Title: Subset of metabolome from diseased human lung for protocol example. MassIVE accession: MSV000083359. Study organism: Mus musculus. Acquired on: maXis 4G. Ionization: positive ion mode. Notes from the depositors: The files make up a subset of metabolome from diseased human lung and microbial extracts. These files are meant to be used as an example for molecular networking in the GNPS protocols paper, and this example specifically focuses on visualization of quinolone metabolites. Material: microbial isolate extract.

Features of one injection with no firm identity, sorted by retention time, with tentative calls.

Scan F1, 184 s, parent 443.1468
'233.0666' '1000' "C13H10N2NaO+"
'234.0707' '123'
'235.0677' '123'
'244.1270' '54'
'276.1133' '88'
Annotation: Likely Pyocyanin, C[n+]1c2ccccc2nc2c([O-])cccc21 (C13H10N2O, [2M+Na]+). Class: Diazanaphthalenes. Another ion of the same compound would help confirm this.

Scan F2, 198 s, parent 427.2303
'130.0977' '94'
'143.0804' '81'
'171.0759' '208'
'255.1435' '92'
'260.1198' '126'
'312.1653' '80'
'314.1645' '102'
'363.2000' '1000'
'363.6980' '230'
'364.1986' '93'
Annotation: Small ions: 171.0759 C7H11N2O3+, 143.0804 C6H11N2O2+. No confident formula. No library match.

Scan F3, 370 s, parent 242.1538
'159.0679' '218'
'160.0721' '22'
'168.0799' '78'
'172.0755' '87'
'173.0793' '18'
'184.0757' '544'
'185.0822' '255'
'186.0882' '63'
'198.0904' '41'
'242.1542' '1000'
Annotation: Ranked ion formulas (unconfirmed): C16H20NO+ 0.95. If right, neutral C16H19NO, [M+H]+. If C16H20NO+: assigned ions: 198.0904 C13H12NO+, 184.0757 C12H10NO+, 172.0755 C11H10NO+, 168.0799 C12H10N+. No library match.

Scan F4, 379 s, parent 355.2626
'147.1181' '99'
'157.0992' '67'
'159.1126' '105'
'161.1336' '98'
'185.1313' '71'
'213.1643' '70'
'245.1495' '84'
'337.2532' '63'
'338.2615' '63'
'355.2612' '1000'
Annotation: Composition C24H35O2+; not identified further.

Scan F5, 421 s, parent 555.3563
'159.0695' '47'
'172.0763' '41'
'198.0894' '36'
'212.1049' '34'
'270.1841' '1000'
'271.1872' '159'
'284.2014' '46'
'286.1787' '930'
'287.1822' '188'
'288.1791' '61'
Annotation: Ranked ion formulas (unconfirmed): C28H51N4O5S+ 0.11. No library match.

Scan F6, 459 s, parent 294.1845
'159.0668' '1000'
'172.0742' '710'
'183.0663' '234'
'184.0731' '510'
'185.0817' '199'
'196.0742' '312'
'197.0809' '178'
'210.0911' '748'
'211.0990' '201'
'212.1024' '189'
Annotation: Ranked ion formulas (unconfirmed): C20H24NO+ 0.91. If right, neutral C20H23NO, [M+H]+. If C20H24NO+: fragment formulas: 210.0911 C14H12NO+, 196.0742 C13H10NO+, 172.0742 C11H10NO+. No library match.

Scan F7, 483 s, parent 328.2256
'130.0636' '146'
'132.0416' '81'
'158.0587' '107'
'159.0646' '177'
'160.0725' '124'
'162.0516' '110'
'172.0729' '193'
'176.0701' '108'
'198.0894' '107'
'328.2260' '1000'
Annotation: Composition C21H30NO2+; not identified further.

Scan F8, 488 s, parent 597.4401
'298.2159' '624' "C20H28NO+"
'299.2181' '195'
'300.2318' '1000' "C20H30NO+"
'301.2342' '169'
Annotation: Ion formula probably C40H57N2O2+.

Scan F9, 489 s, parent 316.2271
'159.0672' '267'
'160.0723' '49'
'162.0545' '68' "C9H8NO2+"
'172.0739' '41'
'173.0827' '34' "C11H11NO+•"
'175.0632' '60'
'186.0903' '64' "C12H12NO+"
'298.2120' '34'
'314.2089' '52'
'316.2262' '1000' "C20H30NO2+ precursor"
Annotation: Ion formula probably C20H30NO2+. Another ion of the same compound would help confirm this.

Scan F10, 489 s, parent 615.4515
'159.0662' '21'
'298.2167' '202' "C20H28NO+"
'299.2163' '111'
'300.2312' '1000' "C20H30NO+"
'301.2353' '183'
'302.2361' '36'
'312.2320' '22'
'313.2261' '31'
'316.2265' '733' "C20H30NO2+"
'317.2294' '167'
Annotation: Ion formula probably C40H59N2O3+. Another ion of the same compound would help confirm this.

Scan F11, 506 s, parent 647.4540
'324.2307' '612' "C22H30NO+"
'325.2340' '168'
'326.1628' '21'
'326.2459' '1000' "C22H32NO+"
'327.2477' '76'
Annotation: Ion formula probably C44H59N2O2+. Another ion of the same compound would help confirm this.

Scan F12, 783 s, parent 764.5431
'97.1041' '76'
'184.0726' '213' "C5H15NO4P+"
'195.0060' '69'
'198.9722' '163'
'219.2124' '88'
'247.2410' '86' "C18H31+"
'265.2520' '100' "C18H33O+"
'575.5040' '1000' "C37H67O4+"
'576.5067' '332'
'577.5070' '88'
Annotation: Ion formula probably C40H79NO10P+. Class: Glycerophospholipids.
